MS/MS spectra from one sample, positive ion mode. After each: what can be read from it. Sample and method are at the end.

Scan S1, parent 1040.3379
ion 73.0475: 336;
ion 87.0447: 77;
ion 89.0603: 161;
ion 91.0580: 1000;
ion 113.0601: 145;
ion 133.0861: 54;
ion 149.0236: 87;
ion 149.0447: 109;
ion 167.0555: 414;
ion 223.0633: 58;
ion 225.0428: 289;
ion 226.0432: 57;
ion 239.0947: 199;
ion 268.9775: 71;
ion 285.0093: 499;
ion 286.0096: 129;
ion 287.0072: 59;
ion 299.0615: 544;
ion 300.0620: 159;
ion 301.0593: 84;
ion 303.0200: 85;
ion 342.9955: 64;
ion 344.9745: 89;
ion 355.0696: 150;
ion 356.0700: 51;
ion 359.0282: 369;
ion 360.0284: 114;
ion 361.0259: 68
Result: Likely siloxane background ion. Estimated probability 0.95. It comes off at 59.1 min.

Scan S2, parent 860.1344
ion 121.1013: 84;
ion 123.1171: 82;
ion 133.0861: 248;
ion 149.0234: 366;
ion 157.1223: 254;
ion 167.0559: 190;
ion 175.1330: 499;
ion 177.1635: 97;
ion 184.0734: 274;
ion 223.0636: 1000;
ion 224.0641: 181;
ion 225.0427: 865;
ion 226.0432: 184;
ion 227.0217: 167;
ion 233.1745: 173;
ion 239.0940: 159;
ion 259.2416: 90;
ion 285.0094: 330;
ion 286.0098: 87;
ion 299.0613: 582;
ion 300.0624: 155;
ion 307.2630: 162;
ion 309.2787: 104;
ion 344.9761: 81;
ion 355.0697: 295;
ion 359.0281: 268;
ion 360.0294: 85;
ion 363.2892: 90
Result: Likely siloxane background ion. Estimated probability 0.95. It comes off at 59.3 min.

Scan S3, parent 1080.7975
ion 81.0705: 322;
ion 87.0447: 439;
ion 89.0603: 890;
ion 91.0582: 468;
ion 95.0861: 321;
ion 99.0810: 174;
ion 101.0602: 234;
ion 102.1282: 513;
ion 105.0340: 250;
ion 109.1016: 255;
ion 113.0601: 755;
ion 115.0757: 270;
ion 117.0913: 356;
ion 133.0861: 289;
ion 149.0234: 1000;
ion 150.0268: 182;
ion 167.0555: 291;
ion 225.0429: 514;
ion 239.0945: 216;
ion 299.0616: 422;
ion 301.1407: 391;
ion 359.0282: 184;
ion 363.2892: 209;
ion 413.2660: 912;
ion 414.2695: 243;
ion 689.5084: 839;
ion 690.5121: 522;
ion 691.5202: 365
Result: Fragments with one fitting formula: 102.1282 C6H16N+, 89.0603 C4H9O2+, 87.0447 C4H7O2+, 81.0705 C6H9+. No confident formula. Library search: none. It comes off at 59.3 min.

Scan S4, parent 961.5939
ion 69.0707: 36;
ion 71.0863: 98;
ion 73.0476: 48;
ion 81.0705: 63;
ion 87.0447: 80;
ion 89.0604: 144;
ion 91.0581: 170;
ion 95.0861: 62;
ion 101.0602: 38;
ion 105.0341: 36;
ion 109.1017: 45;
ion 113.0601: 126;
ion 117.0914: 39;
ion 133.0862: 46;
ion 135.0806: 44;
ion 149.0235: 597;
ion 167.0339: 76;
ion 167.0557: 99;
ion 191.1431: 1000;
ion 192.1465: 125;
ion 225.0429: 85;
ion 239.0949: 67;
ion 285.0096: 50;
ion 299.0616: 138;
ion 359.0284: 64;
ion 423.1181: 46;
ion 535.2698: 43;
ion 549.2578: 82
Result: Fragments with one fitting formula: 89.0604 C4H9O2+, 87.0447 C4H7O2+, 81.0705 C6H9+, 71.0863 C5H11+. No confident formula. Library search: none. It comes off at 58.9 min.

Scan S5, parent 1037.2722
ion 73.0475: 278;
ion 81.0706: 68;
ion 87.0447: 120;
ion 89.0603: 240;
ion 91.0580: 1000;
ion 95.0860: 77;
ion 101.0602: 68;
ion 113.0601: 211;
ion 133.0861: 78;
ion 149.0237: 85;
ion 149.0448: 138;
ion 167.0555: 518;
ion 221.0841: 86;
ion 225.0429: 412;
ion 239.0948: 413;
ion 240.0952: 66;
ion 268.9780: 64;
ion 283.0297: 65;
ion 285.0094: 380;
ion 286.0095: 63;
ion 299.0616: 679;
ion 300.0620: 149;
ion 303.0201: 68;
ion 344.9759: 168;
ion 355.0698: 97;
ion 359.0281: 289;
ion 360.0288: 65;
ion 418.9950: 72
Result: Likely siloxane background ion. Estimated probability 0.95. It comes off at 59.3 min.

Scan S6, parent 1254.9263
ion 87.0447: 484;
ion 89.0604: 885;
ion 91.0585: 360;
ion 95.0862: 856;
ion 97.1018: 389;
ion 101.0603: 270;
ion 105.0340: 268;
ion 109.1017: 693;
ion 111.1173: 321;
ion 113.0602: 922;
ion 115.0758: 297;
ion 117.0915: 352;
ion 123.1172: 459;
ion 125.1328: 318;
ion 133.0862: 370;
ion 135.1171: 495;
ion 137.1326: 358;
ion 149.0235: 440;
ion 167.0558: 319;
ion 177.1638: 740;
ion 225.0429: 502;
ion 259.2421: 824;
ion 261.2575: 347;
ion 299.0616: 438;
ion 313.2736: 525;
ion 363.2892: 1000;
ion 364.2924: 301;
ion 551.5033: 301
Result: Tentative composition C63H132NO22+. The call may need more than this one scan. Estimated probability 0.55. It comes off at 58.9 min.
Peak assignments: 363.2892 C23H39O3+ | 313.2736 C19H37O3+ | 261.2575 C19H33+ | 259.2421 C19H31+ | 177.1638 C13H21+ | 167.0558 C5H11O6+ | 137.1326 C10H17+ | 135.1171 C10H15+ | 125.1328 C9H17+ | 123.1172 C9H15+ | 117.0915 C6H13O2+ | 115.0758 C6H11O2+ | 113.0602 C6H9O2+ | 111.1173 C8H15+ | 109.1017 C8H13+ | 105.0340 C7H5O+ | 101.0603 C5H9O2+ | 97.1018 C7H13+ | 95.0862 C7H11+ | 89.0604 C4H9O2+ | 87.0447 C4H7O2+

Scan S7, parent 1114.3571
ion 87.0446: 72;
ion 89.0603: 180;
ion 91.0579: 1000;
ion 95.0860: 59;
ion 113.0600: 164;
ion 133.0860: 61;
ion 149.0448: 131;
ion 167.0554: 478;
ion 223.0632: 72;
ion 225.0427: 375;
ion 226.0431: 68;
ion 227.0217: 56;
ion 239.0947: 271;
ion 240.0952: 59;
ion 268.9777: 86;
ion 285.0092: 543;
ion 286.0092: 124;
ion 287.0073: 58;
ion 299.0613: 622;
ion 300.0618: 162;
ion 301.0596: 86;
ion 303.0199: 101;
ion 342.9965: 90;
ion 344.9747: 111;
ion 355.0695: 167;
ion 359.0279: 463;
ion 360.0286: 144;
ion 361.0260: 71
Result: Likely siloxane background ion. Estimated probability 0.95. It comes off at 59.2 min.

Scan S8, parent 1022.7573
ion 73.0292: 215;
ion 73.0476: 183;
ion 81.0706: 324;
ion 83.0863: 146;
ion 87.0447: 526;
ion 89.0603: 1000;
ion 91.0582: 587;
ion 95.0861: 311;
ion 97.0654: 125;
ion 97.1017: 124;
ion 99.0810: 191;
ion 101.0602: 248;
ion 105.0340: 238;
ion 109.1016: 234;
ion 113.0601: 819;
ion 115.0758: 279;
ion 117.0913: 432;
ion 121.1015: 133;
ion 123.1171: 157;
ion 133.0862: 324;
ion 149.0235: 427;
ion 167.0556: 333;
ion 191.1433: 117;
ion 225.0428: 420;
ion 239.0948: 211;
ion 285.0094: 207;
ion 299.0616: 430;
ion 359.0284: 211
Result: Tentative composition C51H108NO18+. The call may need more than this one scan. Estimated probability 0.59. It comes off at 59.2 min.
Peak assignments: 285.0094 C7H9O12+ | 191.1433 C13H19O+ | 167.0556 C5H11O6+ | 123.1171 C9H15+ | 121.1015 C9H13+ | 117.0913 C6H13O2+ | 115.0758 C6H11O2+ | 113.0601 C6H9O2+ | 109.1016 C8H13+ | 105.0340 C7H5O+ | 101.0602 C5H9O2+ | 99.0810 C6H11O+ | 97.1017 C7H13+ | 97.0654 C6H9O+ | 95.0861 C7H11+ | 89.0603 C4H9O2+ | 87.0447 C4H7O2+ | 83.0863 C6H11+ | 81.0706 C6H9+ | 73.0292 C3H5O2+

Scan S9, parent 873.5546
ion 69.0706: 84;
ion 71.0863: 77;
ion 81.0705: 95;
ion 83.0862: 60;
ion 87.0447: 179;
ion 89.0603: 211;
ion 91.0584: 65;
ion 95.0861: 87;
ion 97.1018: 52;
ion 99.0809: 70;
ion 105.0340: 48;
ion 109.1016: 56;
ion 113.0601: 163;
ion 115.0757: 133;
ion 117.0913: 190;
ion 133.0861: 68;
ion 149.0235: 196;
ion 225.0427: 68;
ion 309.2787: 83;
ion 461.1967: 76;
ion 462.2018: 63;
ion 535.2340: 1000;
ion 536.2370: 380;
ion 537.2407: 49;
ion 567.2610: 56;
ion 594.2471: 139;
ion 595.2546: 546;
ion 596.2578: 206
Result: Ion C54H73N4O6+, likely [M+H]+ of C54H72N4O6; structure open. Class: Tetrapyrroles and derivatives. Estimated probability 0.82. It comes off at 59.2 min.
Peak assignments: 595.2546 C34H35N4O6+ | 567.2610 C33H35N4O5+ | 535.2340 C32H31N4O4+ | 309.2787 C20H37O2+ | 117.0913 C6H13O2+ | 115.0757 C6H11O2+ | 113.0601 C6H9O2+ | 109.1016 C8H13+ | 105.0340 C7H5O+ | 99.0809 C6H11O+ | 97.1018 C7H13+ | 95.0861 C7H11+ | 87.0447 C4H7O2+ | 83.0862 C6H11+ | 81.0705 C6H9+ | 71.0863 C5H11+ | 69.0706 C5H9+

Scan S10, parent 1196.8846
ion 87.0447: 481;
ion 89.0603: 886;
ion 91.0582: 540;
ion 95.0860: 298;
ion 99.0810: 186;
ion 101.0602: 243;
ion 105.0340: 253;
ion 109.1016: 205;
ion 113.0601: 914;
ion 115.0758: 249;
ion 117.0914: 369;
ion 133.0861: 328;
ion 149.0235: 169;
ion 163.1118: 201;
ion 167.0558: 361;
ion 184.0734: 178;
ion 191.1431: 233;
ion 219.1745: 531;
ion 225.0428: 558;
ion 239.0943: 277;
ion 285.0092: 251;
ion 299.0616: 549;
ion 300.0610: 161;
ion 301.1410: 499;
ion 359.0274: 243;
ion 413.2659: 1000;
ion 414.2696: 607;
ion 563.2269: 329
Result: Fragments with one fitting formula: 89.0603 C4H9O2+, 87.0447 C4H7O2+. No confident formula. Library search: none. It comes off at 59.0 min.

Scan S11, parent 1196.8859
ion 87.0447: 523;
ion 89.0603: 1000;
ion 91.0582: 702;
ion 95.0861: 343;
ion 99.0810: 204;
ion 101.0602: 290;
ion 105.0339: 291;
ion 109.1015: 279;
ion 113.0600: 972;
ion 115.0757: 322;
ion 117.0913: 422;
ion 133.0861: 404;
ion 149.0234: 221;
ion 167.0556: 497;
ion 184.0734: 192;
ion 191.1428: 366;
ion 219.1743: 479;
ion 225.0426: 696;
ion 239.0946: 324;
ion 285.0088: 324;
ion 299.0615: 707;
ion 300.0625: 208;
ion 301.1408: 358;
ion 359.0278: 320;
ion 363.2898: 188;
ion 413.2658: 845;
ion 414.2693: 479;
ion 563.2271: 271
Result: Fragments with one fitting formula: 89.0603 C4H9O2+, 87.0447 C4H7O2+. No confident formula. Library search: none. It comes off at 59.4 min.

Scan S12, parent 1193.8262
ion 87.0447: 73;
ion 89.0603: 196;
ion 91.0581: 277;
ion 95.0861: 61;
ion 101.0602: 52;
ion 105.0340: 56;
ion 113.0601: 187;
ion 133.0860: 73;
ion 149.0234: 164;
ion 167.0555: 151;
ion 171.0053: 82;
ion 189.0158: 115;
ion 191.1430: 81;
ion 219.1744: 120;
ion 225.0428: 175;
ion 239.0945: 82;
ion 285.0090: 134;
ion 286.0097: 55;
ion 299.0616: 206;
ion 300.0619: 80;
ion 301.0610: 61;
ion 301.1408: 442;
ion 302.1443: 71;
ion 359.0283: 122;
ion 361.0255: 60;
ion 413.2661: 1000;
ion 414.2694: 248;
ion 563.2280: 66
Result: Fragments with one fitting formula: 89.0603 C4H9O2+, 87.0447 C4H7O2+. No confident formula. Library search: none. It comes off at 59.1 min.

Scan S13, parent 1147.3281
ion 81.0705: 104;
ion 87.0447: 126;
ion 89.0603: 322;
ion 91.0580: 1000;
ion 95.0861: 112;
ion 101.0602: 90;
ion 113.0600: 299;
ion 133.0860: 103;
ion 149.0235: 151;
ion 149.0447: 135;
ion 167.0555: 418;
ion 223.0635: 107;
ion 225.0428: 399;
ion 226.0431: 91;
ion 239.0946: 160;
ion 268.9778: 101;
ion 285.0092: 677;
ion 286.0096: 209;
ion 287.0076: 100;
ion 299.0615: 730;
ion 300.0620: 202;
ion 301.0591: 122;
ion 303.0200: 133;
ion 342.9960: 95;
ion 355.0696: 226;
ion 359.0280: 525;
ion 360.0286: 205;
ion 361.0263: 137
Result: Likely siloxane background ion. Estimated probability 0.95. It comes off at 59.2 min.

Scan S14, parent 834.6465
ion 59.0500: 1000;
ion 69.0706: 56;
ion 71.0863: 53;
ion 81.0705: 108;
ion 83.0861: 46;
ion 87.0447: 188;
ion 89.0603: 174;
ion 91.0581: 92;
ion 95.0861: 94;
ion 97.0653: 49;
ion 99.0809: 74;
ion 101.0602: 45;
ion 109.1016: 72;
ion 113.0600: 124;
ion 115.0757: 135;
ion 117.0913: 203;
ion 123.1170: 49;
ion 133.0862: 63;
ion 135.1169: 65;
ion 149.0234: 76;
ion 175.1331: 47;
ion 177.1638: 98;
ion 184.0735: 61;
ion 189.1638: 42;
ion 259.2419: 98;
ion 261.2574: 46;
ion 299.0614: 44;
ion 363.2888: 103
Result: Fragments with one fitting formula: 89.0603 C4H9O2+, 87.0447 C4H7O2+, 81.0705 C6H9+, 71.0863 C5H11+, 69.0706 C5H9+, 59.0500 C3H7O+. No confident formula. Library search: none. It comes off at 59.1 min.

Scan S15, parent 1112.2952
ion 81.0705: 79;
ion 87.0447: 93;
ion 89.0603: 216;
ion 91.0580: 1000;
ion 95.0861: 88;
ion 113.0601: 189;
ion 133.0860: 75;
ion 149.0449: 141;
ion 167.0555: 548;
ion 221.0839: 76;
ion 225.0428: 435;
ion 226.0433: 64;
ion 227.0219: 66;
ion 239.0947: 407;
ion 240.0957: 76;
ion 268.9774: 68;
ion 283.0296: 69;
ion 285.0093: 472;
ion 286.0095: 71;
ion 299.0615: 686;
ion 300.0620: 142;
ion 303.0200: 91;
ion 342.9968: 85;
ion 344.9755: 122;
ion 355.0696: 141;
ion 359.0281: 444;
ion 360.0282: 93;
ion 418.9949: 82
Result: Likely siloxane background ion. Estimated probability 0.95. It comes off at 59.3 min.

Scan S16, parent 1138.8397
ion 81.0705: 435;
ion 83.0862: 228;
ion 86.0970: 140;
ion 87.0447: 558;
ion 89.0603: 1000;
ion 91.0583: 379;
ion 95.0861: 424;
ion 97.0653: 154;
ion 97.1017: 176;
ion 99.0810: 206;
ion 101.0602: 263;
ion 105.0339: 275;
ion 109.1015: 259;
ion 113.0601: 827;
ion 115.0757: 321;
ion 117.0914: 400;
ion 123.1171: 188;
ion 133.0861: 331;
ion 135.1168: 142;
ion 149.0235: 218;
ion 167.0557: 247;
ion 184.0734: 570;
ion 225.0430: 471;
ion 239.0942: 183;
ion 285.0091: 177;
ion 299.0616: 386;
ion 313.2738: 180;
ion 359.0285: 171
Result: Fragments with one fitting formula: 97.1017 C7H13+, 89.0603 C4H9O2+, 87.0447 C4H7O2+, 86.0970 C5H12N+, 83.0862 C6H11+, 81.0705 C6H9+. No confident formula. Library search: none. It comes off at 59.3 min.

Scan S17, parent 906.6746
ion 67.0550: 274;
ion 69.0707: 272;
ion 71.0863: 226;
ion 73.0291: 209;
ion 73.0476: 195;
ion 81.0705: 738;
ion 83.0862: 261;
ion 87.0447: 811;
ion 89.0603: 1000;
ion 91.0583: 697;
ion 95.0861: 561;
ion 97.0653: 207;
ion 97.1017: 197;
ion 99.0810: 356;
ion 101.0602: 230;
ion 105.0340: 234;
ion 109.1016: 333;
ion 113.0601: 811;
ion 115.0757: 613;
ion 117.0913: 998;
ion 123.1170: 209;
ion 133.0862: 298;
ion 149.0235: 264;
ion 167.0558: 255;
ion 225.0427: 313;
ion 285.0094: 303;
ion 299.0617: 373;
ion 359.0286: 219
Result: Fragments with one fitting formula: 97.1017 C7H13+, 89.0603 C4H9O2+, 87.0447 C4H7O2+, 83.0862 C6H11+, 81.0705 C6H9+, 73.0291 C3H5O2+, 71.0863 C5H11+, 69.0707 C5H9+, 67.0550 C5H7+. No confident formula. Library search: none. It comes off at 59.3 min.

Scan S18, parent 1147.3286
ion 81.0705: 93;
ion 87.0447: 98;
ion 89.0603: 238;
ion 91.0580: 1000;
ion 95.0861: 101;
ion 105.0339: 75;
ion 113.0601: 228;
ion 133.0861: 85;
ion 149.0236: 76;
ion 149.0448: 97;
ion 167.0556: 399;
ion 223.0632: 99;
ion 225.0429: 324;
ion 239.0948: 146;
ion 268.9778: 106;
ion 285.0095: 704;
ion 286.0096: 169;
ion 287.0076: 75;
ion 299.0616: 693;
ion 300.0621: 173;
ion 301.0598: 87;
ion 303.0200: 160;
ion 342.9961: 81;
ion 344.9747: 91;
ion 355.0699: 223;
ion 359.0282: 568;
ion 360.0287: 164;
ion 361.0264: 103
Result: Likely siloxane background ion. Estimated probability 0.95. It comes off at 58.9 min.

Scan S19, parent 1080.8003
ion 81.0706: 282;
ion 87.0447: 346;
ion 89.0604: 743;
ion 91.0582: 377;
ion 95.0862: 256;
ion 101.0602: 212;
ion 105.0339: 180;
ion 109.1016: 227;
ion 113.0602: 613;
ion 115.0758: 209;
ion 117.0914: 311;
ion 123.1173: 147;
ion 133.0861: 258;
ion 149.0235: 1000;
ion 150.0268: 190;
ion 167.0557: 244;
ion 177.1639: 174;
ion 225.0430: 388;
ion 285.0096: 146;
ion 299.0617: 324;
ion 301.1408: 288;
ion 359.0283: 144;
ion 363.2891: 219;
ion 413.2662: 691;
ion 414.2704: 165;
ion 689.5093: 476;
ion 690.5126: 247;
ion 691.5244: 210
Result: Fragments with one fitting formula: 89.0604 C4H9O2+, 87.0447 C4H7O2+, 81.0706 C6H9+. No confident formula. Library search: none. It comes off at 58.9 min.

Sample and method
Organism or sample type: Theonella swinhoei
MS platform: Q Exactive
Sample metadata: strain: yellow chemotype
Data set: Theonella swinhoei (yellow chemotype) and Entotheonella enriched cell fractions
